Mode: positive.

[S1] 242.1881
242.1877[100.00] <C12H24N3O2+ (precursor)>;
225.1607[72.07] <C12H21N2O2+ loss of NH3>;
141.0995[17.61];
197.1653[10.41] <C11H21N2O+ loss of CH3NO>;
86.0900[10.19];
113.1033[10.13];
84.0744[10.04];
226.1632[8.32];
152.1412[5.95];
181.0968[5.26]
Call: Tentative composition C12H24N3O2+. A better scan would help confirm this. (p = 0.76). tR 0.6 min.
Structure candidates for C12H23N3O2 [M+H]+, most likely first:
  3-(4-aminobutyl)-6-(2-methylpropyl)piperazine-2,5-dione, CC(C)CC1NC(=O)C(CCCCN)NC1=O: 14%
  something else: 86%

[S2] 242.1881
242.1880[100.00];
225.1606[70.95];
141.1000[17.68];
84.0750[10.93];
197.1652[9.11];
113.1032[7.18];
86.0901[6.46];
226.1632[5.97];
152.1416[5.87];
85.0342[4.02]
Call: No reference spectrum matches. Ranked ion formulas (unconfirmed): C12H24N3O2+ 0.53. If right, neutral C12H23N3O2, [M+H]+. Assuming C12H24N3O2+: main product ions: 225.1606 C12H21N2O2+, 197.1652 C11H21N2O+. Mass differences fit NH3 to 225.1606, CH3NO to 197.1652. tR 0.6 min.

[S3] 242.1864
242.1870[100.00] <C12H24N3O2+ (precursor)>;
225.1598[83.50] <C12H21N2O2+ loss of NH3>;
141.0975[21.68];
122.0923[16.65] <C3H12N3O2+>;
105.0643[13.61] <C3H9N2O2+>;
113.1033[12.82];
84.0736[12.30];
86.0891[11.51];
197.1628[10.46] <C11H21N2O+ loss of CH3NO>;
129.0969[7.56]
Call: Tentative composition C12H24N3O2+. A better scan would help confirm this. (p = 0.76). tR 0.6 min.
Structure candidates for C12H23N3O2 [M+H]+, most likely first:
  3-(4-aminobutyl)-6-(2-methylpropyl)piperazine-2,5-dione, CC(C)CC1NC(=O)C(CCCCN)NC1=O: 14%
  something else: 86%

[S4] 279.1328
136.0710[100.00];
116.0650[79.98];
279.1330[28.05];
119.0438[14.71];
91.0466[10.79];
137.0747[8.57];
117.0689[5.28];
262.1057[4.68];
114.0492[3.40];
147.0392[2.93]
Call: Composition C14H19N2O4+; not identified further. A better scan would help confirm this. Much of the strong signal is not assigned to this ion. tR 0.6 min.

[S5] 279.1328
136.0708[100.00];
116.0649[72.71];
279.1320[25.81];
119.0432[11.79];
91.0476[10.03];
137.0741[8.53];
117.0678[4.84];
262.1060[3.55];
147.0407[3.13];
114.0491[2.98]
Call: Tentative composition C14H19N2O4+. A better scan would help confirm this. Much of the strong signal is not assigned to this ion. tR 0.6 min.

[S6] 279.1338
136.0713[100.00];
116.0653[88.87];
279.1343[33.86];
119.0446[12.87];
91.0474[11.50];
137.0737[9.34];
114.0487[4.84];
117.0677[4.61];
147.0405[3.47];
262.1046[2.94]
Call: Composition C14H19N2O4+; not identified further. A better scan would help confirm this. Much of the strong signal is not assigned to this ion. tR 0.7 min.

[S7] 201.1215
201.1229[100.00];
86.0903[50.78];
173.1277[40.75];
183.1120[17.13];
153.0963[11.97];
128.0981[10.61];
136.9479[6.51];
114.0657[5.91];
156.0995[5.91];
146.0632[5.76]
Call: Composition C9H17N2O3+; not identified further. A better scan would help confirm this. tR 0.7 min.

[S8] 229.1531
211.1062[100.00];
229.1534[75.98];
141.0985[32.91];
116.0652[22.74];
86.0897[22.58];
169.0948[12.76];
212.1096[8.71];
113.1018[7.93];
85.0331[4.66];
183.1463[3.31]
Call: Composition C11H21N2O3+; not identified further. A better scan would help confirm this. Much of the strong signal is not assigned to this ion. tR 0.7 min.

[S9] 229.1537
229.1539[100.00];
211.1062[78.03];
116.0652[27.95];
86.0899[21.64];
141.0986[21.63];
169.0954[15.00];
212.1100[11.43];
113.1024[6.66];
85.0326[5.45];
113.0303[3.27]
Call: Composition C11H21N2O3+; not identified further. A better scan would help confirm this. Much of the strong signal is not assigned to this ion. tR 0.7 min.

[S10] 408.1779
245.1127[100.00] <C10H17N2O5+>;
408.1796[34.57] <C19H26N3O7+ (precursor)>;
136.0710[28.61] <C3H10N3O3+>;
261.1223[12.04] <C14H17N2O3+>;
246.1173[10.11];
91.0470[9.00];
233.1285[8.02] <C13H17N2O2+>;
120.0757[3.97];
119.0430[2.91];
148.0644[2.50]
Call: Likely Tyr-Pro-Glu, NC(Cc1ccc(O)cc1)C(=O)N1CCCC1C(=O)NC(CCC(=O)O)C(=O)O or a close isomer (C19H25N3O7, [M+H]+). Likely class: Polypeptides. (p = 0.75). tR 0.7 min.
Structure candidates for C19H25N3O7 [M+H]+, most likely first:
  Tyr-Pro-Glu, NC(Cc1ccc(O)cc1)C(=O)N1CCCC1C(=O)NC(CCC(=O)O)C(=O)O: 75%
  something else: 25%

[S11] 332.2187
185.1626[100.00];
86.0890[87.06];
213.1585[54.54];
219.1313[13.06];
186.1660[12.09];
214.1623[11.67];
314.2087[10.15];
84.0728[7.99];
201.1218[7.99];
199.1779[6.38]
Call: Composition C15H30N3O5+; not identified further. A better scan would help confirm this. tR 0.7 min.

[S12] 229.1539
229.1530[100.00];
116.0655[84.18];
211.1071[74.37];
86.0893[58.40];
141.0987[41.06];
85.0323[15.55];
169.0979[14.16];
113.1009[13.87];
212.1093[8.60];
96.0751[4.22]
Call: Tentative composition C11H21N2O3+. A better scan would help confirm this. Much of the strong signal is not assigned to this ion. tR 0.7 min.

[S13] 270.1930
270.1929[100.00] <C12H24N5O2+ (precursor)>;
211.1433[50.73] <C11H19N2O2+ loss of CH5N3>;
183.1472[33.57];
98.0544[11.52];
166.1198[7.05] <C8H14N4+•>;
212.1461[5.81];
86.0896[5.28];
141.0985[5.15];
253.1679[4.54];
138.1223[4.36]
Call: Likely formula C12H23N5O2 ([M+H]+, ion C12H24N5O2+). (p = 0.74). tR 0.7 min.
Structure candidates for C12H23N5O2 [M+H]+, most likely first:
  cyclo(L-Leu-Arg), CC(C)CC1NC(=O)C(CCCNC(=N)N)NC1=O: 16%
  something else: 84%

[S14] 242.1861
242.1859[100.00] <C12H24N3O2+ (precursor)>;
225.1596[81.35] <C12H21N2O2+ loss of NH3>;
141.0983[25.12];
86.0904[11.98];
113.1017[11.47];
152.1390[10.02];
197.1645[10.02] <C11H21N2O+ loss of CH3NO>;
84.0727[9.65];
226.1602[9.65];
170.1038[6.85]
Call: Tentative composition C12H24N3O2+. (p = 0.60). tR 0.7 min.

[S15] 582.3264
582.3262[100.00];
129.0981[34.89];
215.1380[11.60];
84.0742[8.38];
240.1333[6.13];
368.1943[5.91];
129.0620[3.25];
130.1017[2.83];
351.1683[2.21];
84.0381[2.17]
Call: Likely formula C26H43N7O8 ([M+H]+, ion C26H44N7O8+). tR 0.7 min.

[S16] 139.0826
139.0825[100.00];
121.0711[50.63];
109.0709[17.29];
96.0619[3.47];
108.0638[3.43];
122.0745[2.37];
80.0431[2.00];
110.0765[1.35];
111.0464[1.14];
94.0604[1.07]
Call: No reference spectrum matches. Formula: undetermined. Mass differences fit H2O to 121.0711, CH2O to 109.0709. tR 0.7 min.

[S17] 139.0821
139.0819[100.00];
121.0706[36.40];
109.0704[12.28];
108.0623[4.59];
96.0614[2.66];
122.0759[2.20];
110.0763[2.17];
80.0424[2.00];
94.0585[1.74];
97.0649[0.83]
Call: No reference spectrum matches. Formula: undetermined. Mass differences fit H2O to 121.0706, CH2O to 109.0704. tR 0.8 min.

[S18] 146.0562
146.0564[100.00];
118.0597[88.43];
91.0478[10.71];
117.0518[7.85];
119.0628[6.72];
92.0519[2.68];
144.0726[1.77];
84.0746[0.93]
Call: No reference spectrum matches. Ranked ion formulas (unconfirmed): C4H8N3O3+ 0.19. tR 0.8 min.

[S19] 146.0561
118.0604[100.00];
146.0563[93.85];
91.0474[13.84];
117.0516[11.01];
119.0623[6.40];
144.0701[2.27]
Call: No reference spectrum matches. Ranked ion formulas (unconfirmed): C4H8N3O3+ 0.10. Mass differences fit CO to 118.0604. tR 0.8 min.

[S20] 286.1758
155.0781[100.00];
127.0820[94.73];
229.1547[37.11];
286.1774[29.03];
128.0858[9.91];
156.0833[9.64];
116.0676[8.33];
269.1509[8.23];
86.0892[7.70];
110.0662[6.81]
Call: Composition C13H24N3O4+; not identified further. A better scan would help confirm this. Much of the strong signal is not assigned to this ion. tR 0.8 min.

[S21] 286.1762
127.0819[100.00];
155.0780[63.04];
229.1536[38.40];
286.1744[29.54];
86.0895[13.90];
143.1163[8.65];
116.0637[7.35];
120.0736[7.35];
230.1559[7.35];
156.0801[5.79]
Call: Composition C13H24N3O4+; not identified further. A better scan would help confirm this. Much of the strong signal is not assigned to this ion. tR 0.9 min.

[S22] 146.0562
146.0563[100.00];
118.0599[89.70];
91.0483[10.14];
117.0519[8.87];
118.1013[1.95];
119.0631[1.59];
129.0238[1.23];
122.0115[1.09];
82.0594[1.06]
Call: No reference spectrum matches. Ranked ion formulas (unconfirmed): C4H8N3O3+ 0.27. Mass differences fit CO to 118.0599. tR 0.9 min.

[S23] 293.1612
293.1605[100.00] <C14H21N4O3+ (precursor)>;
219.1587[70.70] <C12H19N4+ loss of C2H2O3>;
247.1547[52.34] <C13H19N4O+ loss of CH2O2>;
86.0887[33.35];
139.1192[28.32];
83.0534[26.76];
221.1744[26.51] <C12H21N4+ loss of C2O3>;
265.1638[25.32] <C13H21N4O2+ loss of CO>;
134.0667[25.02];
137.1028[19.41]
Call: Composition C14H21N4O3+; not identified further. Likely class: Carboxylic acids and derivatives. A better scan would help confirm this. (p = 0.95). tR 0.9 min.

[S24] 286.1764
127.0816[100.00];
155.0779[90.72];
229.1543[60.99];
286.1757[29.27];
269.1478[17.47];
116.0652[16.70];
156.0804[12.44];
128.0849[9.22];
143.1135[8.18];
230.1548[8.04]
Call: Tentative composition C13H24N3O4+. A better scan would help confirm this. Much of the strong signal is not assigned to this ion. tR 0.9 min.

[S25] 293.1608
293.1607[100.00] <C14H21N4O3+ (precursor)>;
219.1589[93.16] <C12H19N4+ loss of C2H2O3>;
86.0896[77.78];
247.1551[57.86] <C13H19N4O+ loss of CH2O2>;
221.1759[34.84] <C12H21N4+ loss of C2O3>;
95.0541[34.11];
265.1669[32.86] <C13H21N4O2+ loss of CO>;
137.1035[28.44];
139.1178[26.83];
136.0831[26.46]
Call: Composition C14H21N4O3+; not identified further. Likely class: Carboxylic acids and derivatives. A better scan would help confirm this. (p = 0.97). tR 0.9 min.

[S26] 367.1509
188.0690[100.00] <C11H10NO2+>;
229.0950[86.18] <C13H13N2O2+>;
251.1483[83.94];
349.1388[81.98] <C17H21N2O6+ loss of H2O>;
110.0660[62.40];
144.0772[54.98];
223.1530[54.00];
146.0561[53.37];
130.0611[45.34];
332.1137[45.02] <C17H18NO6+ loss of H2O + NH3>
Call: Tentatively 1-beta-D-Glucopyranosyl-L-tryptophan, NC(Cc1cn(C2OC(CO)C(O)C(O)C2O)c2ccccc12)C(=O)O or a related isomer (C17H22N2O7, [M+H]+). (p = 0.67). tR 0.9 min.
Structure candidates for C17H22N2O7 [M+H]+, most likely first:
  1-beta-D-Glucopyranosyl-L-tryptophan, NC(Cc1cn(C2OC(CO)C(O)C(O)C2O)c2ccccc12)C(=O)O: 17%
  Tryptophan 2-C-mannoside, NC(Cc1c(C2OC(CO)C(O)C(O)C2O)[nH]c2ccccc12)C(=O)O: 4%
  something else: 79%

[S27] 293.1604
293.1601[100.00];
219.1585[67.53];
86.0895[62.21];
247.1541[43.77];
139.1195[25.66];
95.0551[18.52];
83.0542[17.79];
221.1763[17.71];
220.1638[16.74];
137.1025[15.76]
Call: Composition C14H21N4O3+; not identified further. A better scan would help confirm this. tR 0.9 min.

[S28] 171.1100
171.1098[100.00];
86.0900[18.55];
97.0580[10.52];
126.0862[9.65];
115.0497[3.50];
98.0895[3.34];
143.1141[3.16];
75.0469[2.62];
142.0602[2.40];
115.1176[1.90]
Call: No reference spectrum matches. Formula: undetermined. Mass differences fit CO to 143.1141. tR 0.9 min.

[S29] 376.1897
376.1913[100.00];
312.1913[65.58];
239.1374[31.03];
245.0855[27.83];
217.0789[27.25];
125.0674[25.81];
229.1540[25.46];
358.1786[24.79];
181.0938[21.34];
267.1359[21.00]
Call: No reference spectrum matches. Ranked ion formulas (unconfirmed): C16H30N3O5S+ 0.14. Mass differences fit H2O to 358.1786. tR 0.9 min.

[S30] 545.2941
215.1375[100.00] <C10H19N2O3+>;
331.1614[63.28] <C13H23N4O6+>;
316.1868[50.34] <C14H26N3O5+>;
230.1119[47.24] <C9H16N3O4+>;
527.2861[27.10];
545.2946[12.62] <C23H41N6O9+ (precursor)>;
216.1409[11.93];
119.0753[11.19];
298.1753[8.33] <C14H24N3O4+>;
332.1650[8.22]
Call: Likely formula C23H40N6O9 ([M+H]+, ion C23H41N6O9+). (p = 0.79). tR 0.9 min.
Structure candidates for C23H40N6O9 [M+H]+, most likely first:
  CC(C)C(NC(=O)C1CCCN1C(=O)C(NC(=O)C(CCC(N)=O)NC(=O)C(N)C(C)O)C(C)O)C(=O)O (in silico): 12%
  something else: 88%

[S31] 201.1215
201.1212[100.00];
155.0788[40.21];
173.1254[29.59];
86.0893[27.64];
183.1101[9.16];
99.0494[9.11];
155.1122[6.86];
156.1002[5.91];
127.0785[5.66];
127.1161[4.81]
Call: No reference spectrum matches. Formula: undetermined. Mass differences fit H2O to 183.1101, CO to 173.1254, CH3NO to 156.1002, C2H6O to 155.0788. tR 0.9 min.

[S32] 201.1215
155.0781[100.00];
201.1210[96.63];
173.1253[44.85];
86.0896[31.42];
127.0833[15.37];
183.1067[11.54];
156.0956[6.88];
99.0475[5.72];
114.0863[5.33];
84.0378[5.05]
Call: Tentative composition C9H17N2O3+. A better scan would help confirm this. Much of the strong signal is not assigned to this ion. tR 0.9 min.

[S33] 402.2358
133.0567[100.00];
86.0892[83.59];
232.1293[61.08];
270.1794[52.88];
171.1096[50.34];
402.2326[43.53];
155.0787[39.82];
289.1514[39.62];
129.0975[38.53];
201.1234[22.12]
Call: Likely formula C17H31N5O6 ([M+H]+, ion C17H32N5O6+). tR 0.9 min.

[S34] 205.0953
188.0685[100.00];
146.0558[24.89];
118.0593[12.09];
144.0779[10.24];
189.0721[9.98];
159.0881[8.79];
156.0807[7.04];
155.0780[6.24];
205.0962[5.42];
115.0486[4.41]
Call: Tentative composition C11H13N2O2+. A better scan would help confirm this. tR 1.0 min.

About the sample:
Source given for the study: Homo sapiens
Mass spectrometer: maXis
Sample: medium: tryptic soy broth; strain: Pseudomonas sp. HPB0071; material: culture supernatant; method: C18 reverse phase, positive ESI, maXis Impact HD; setting: aerobic; extract: SPE, 100% methanol elution
Data set: HMP cultures full set
